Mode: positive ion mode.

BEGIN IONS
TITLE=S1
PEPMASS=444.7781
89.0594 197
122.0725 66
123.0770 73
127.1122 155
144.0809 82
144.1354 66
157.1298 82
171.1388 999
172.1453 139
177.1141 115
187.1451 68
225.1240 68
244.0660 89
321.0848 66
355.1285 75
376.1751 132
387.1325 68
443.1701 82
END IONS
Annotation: Low-mass fragments fit 144.0809 C10H10N+, 127.1122 C8H15O+, 89.0594 C4H9O2+. Commonly read as 89.0594 (polyethylene glycol unit), though other structures fit. Retention time: 5.1 min.

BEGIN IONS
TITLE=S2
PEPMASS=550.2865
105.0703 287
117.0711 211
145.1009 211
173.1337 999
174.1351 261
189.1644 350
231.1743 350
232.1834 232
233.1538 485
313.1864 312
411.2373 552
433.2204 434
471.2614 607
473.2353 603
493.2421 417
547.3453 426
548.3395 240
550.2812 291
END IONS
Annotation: Tentative composition C25H44NO12+. Retention time: 5.1 min.

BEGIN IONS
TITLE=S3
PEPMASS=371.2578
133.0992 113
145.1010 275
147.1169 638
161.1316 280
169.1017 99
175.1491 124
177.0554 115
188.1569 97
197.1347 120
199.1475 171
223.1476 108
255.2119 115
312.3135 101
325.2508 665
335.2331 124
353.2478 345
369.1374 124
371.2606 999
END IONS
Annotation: Neutral losses: H2O to 353.2478, CH2O2 to 325.2508. Candidate ion formulas, none certain: C24H35O3+ (52% of fragment height). Under C24H35O3+: assigned ions: 353.2478 C24H33O2+, 325.2508 C23H33O+, 223.1476 C17H19+, 199.1475 C15H19+, 169.1017 C13H13+, 161.1316 C12H17+, 147.1169 C11H15+, 145.1010 C11H13+. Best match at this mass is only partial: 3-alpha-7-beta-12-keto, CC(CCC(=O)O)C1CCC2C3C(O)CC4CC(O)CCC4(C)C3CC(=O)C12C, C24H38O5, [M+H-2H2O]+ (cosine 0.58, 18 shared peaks). Retention time: 5.1 min.

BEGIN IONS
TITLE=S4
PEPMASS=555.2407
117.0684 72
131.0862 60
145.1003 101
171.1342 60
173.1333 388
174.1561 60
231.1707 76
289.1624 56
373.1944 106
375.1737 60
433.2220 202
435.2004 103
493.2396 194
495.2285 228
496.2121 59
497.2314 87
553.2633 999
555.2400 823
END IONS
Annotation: Tentative composition C25H40NaO12+. This ion alone may not settle the call. Retention time: 5.1 min.

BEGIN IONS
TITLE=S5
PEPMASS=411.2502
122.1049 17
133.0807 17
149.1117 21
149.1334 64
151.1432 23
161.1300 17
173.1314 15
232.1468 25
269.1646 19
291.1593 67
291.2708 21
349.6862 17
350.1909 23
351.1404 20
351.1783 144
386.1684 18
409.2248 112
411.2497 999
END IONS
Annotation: Tentative composition C24H36NaO4+. This scan alone may not settle the call. Retention time: 5.1 min.

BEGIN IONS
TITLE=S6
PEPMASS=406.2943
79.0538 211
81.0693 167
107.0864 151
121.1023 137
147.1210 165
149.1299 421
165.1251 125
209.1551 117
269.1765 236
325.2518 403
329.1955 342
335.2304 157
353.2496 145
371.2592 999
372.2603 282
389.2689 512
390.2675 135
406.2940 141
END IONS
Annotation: The ion is C24H40NO4+. This scan alone may not settle the call. Retention time: 5.1 min.

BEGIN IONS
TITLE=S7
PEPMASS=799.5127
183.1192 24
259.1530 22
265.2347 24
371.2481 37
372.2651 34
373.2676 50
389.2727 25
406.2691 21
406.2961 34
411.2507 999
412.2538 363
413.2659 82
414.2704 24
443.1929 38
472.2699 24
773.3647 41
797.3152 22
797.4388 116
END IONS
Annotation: The ion is C48H72NaO8+. This scan alone may not settle the call. Retention time: 5.1 min.

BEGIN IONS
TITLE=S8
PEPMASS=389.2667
145.1012 79 C11H13+
147.1152 120
149.1309 38
159.1187 36
161.1320 27
187.1486 34
199.1467 39
211.1471 54 C16H19+
213.1633 42 C16H21+
307.2384 39
325.2539 398 C23H33O+
326.2591 68
335.2397 100
353.2495 173
354.2504 35
371.2589 999 C24H35O3+
372.2610 223
389.2675 71 C24H37O4+ (precursor)
END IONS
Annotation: [M+H]+ of C24H36O4; a weak lead is 3,12-Diketocholanic acid, CC(CCC(=O)O)C1CCC2C3CCC4CC(=O)CCC4(C)C3CC(=O)C12C or something close to it. Class: Steroids and steroid derivatives. Retention time: 5.1 min.
Chance of each structure for C24H36O4 [M+H]+: 3,12-Diketocholanic acid, CC(CCC(=O)O)C1CCC2C3CCC4CC(=O)CCC4(C)C3CC(=O)C12C (32%); 7,12-Dioxo-5beta-cholan-24-oic acid, CC(CCC(=O)O)C1CCC2C3C(=O)CC4CCCCC4(C)C3CC(=O)C12C (5%); other (63%)

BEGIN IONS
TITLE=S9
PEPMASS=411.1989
81.0699 45 C6H9+
85.0318 45
107.0854 51 C8H11+
111.0475 54
119.0853 999 C9H11+
135.0798 139 C9H11O+
149.1338 131
209.1229 48
229.1562 55 C14H22NaO+
291.1564 264 C15H24NaO4+
349.1990 136 C18H30NaO5+
351.1330 54
351.1819 83
371.3083 55
388.0216 48
405.1554 52
409.2242 504
411.1992 919 C19H32NaO8+ (precursor)
END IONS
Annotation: The ion is C19H32NaO8+. This scan alone may not settle the call. Retention time: 5.2 min.

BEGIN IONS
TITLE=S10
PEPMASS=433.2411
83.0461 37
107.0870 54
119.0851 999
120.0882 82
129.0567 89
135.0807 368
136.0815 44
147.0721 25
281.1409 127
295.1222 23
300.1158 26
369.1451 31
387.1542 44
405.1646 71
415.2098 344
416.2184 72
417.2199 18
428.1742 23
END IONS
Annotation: Low-mass fragments fit 135.0807 C9H11O+, 119.0851 C9H11+. Retention time: 5.2 min.

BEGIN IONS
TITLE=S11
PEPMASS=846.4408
119.0853 532 C9H11+
120.0887 53
135.0807 176 C9H11O+
136.0854 36
147.0651 45 C6H11O4+
281.1392 95 C15H21O5+
282.1452 27
415.2120 999 C24H31O6+
416.2146 288
417.2155 45
432.2355 320 C24H34NO6+
433.2458 118 C24H35NO6+•
434.2498 30
435.2737 13
437.1930 273 C26H29O6+
438.1987 26
843.3599 13
END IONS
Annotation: Tentative composition C48H64NO12+. This ion alone may not settle the call. Retention time: 5.2 min.

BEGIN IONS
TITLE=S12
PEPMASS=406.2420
93.0690 216 C7H9+
107.0838 192
121.1003 135 C9H13+
123.0820 82
133.1034 110
147.1173 65 C11H15+
149.1316 999 C11H17+
167.1422 71 C11H19O+
189.1671 245
190.1662 102
267.1981 259
269.1710 82
269.2051 67
327.2187 192
329.1957 536 C17H29O6+
330.2061 139
331.2068 73
349.1999 90
END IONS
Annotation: Tentative composition C19H36NO8+. This scan alone may not settle the call. Retention time: 5.2 min.

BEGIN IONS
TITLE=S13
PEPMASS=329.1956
79.0550 60 C6H7+
91.0550 35
93.0713 114
107.0845 232 C8H11+
109.1012 48 C8H13+
119.0899 43
121.0998 39
127.0749 36
133.1025 64
149.1320 999 C11H17+
150.1347 161
165.1707 53
175.1620 42
209.1568 50
210.1019 35
263.2000 39
327.2885 64
329.1934 92 C17H29O6+ (precursor)
END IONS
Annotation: C17H29O6+; most likely C17H28O6 as [M+H]+. No structure assigned. This scan alone may not settle the call. Retention time: 5.2 min.

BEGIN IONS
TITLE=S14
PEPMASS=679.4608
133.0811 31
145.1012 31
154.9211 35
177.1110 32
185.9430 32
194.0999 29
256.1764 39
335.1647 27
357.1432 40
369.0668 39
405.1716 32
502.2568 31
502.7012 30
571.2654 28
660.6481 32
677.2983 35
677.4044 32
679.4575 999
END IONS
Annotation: Tentative composition C33H68NaO12+. This ion alone may not settle the call. Retention time: 5.3 min.

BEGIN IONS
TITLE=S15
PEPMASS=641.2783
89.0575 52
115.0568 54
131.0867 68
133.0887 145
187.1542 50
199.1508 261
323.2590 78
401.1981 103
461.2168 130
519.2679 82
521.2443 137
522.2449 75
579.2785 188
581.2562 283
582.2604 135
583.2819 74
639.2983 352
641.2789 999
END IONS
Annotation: Neutral losses: C2H4O2 to 581.2562, C6H12O6 to 461.2168. Retention time: 5.3 min.

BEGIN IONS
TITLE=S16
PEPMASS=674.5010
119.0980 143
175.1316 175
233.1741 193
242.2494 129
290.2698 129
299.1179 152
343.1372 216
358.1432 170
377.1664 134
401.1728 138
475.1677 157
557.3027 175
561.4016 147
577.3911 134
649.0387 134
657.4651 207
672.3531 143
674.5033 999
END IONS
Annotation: Tentative composition C33H72NO12+. This scan alone may not settle the call. Retention time: 5.3 min.

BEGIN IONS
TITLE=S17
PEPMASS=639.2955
93.0699 181 C7H9+
128.0652 165
143.0831 153
199.1476 457 C15H19+
257.1886 215
258.1976 184 C18H26O+•
259.1715 328
313.1859 144 C13H29O8+
319.1839 227
461.2129 300 C23H34NaO8+
519.2512 227
521.2408 260
559.2729 150
579.2747 343 C28H44NaO11+
581.2651 175
582.2610 190 C27H43NaO12+•
637.2675 150
639.2991 999 C30H48NaO13+ (precursor)
END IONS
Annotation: Tentative composition C30H48NaO13+. This scan alone may not settle the call. Retention time: 5.3 min.

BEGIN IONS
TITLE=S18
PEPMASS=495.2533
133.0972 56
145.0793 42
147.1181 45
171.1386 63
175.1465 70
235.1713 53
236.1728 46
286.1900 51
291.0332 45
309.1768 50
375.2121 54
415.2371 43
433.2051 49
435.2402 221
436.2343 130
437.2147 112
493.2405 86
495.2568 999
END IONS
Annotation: Tentative composition C24H40NaO9+. This scan alone may not settle the call. Retention time: 5.4 min.

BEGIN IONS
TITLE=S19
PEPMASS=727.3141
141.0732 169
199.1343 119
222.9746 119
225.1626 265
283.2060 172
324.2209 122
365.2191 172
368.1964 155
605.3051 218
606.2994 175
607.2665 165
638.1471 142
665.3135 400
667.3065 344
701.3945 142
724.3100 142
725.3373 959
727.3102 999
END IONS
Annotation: Tentative composition C33H52NaO16+. This ion alone may not settle the call. Retention time: 5.4 min.

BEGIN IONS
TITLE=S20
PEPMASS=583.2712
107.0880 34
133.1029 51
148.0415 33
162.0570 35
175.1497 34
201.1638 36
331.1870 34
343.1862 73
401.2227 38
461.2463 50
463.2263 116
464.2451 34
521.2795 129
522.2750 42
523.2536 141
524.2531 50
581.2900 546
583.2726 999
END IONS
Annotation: Tentative composition C27H44NaO12+. This scan alone may not settle the call. Retention time: 5.5 min.

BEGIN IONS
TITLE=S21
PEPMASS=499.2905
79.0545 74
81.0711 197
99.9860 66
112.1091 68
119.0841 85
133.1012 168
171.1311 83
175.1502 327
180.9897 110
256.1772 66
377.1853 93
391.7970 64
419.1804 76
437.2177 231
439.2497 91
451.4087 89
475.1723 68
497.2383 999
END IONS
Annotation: Tentative composition C26H43O9+. Much of the strong signal is not assigned to this ion. Retention time: 5.5 min.

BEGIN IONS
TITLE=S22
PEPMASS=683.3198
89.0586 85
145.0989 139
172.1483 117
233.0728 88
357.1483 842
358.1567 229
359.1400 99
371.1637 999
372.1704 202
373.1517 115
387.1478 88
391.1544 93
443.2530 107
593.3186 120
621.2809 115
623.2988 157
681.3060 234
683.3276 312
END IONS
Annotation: Neutral losses: C2H4O2 to 623.2988. Low-mass fragments fit 89.0586 C4H9O2+. Retention time: 5.5 min.

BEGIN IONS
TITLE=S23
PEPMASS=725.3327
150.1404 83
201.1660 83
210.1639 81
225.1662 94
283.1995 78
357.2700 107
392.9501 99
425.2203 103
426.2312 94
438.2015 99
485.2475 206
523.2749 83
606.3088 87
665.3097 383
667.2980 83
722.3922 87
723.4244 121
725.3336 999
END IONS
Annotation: Tentative composition C34H54NaO15+. This scan alone may not settle the call. Retention time: 5.5 min.

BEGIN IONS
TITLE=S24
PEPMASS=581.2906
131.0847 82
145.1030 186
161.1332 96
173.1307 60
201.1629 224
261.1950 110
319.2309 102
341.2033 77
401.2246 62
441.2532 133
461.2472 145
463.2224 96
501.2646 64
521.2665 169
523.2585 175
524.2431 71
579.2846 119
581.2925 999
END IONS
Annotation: Tentative composition C28H46NaO11+. This scan alone may not settle the call. Retention time: 5.5 min.

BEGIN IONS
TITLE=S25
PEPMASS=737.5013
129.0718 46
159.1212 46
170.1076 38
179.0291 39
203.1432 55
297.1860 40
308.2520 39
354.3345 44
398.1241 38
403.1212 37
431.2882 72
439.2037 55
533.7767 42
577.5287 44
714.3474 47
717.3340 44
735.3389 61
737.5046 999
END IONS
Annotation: Tentative composition C36H74NaO13+. This ion alone may not settle the call. Retention time: 5.5 min.

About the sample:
Species: Homo sapiens
Instrument: maXis
Study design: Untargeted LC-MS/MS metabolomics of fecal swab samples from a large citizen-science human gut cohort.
Clinical group: unhealthy (not otherwise specified)
Material: feces
Extract: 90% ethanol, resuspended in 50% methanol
Data set: AmericanGut3K dataset
Repository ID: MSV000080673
